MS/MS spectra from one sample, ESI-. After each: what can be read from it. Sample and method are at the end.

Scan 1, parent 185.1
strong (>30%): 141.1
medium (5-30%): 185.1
Ion formula probably C12H9O2-.

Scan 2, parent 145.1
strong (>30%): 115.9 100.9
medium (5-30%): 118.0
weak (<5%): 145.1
Likely inorganic or metal-containing ion. Confidence 0.80.

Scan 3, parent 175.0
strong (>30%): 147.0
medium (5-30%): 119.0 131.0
Likely inorganic or metal-containing ion. A better scan would help confirm this. Confidence 0.78.

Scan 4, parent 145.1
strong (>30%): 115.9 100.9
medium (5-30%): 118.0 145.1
Likely inorganic or metal-containing ion. Confidence 0.80.

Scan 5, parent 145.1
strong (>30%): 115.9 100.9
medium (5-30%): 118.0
Likely inorganic or metal-containing ion. Confidence 0.80.

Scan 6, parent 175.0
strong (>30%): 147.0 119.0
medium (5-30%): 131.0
Likely inorganic or metal-containing ion. A better scan would help confirm this. Confidence 0.78.

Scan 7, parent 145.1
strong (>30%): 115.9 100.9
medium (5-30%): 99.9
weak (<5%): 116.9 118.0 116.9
Likely inorganic or metal-containing ion. Confidence 0.80.

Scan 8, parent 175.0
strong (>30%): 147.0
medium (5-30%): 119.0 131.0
Likely inorganic or metal-containing ion. A better scan would help confirm this. Confidence 0.78.

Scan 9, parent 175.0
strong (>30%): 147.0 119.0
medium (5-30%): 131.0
Likely inorganic or metal-containing ion. A better scan would help confirm this. Confidence 0.78.

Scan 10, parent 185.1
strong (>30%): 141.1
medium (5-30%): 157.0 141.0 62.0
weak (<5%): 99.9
Ion formula probably C12H9O2-.

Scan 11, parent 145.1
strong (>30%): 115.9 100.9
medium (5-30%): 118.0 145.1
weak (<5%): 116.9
Likely inorganic or metal-containing ion. Confidence 0.80.

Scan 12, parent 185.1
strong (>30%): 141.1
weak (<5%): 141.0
Ion formula probably C12H9O2-.

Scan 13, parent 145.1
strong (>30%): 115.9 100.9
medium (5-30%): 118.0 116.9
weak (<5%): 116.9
Likely inorganic or metal-containing ion. Confidence 0.80.

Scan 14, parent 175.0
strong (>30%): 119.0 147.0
Likely inorganic or metal-containing ion. Confidence 0.80.

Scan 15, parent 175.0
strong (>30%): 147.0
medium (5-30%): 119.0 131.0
Likely inorganic or metal-containing ion. A better scan would help confirm this. Confidence 0.78.

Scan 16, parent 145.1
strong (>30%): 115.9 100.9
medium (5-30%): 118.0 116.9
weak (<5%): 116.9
Likely inorganic or metal-containing ion. Confidence 0.80.

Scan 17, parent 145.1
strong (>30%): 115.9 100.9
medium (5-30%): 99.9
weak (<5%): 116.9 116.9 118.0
Likely inorganic or metal-containing ion. Confidence 0.80.

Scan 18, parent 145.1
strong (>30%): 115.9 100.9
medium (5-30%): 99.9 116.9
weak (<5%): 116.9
Likely inorganic or metal-containing ion. Confidence 0.80.

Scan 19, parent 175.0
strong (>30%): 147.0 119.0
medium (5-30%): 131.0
Likely inorganic or metal-containing ion. A better scan would help confirm this. Confidence 0.78.

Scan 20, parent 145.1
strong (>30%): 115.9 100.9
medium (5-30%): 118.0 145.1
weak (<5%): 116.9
Likely inorganic or metal-containing ion. Confidence 0.80.

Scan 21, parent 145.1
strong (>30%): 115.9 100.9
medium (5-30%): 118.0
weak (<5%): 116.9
Likely inorganic or metal-containing ion. Confidence 0.80.

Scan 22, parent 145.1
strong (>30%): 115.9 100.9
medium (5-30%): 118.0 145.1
Likely inorganic or metal-containing ion. Confidence 0.80.
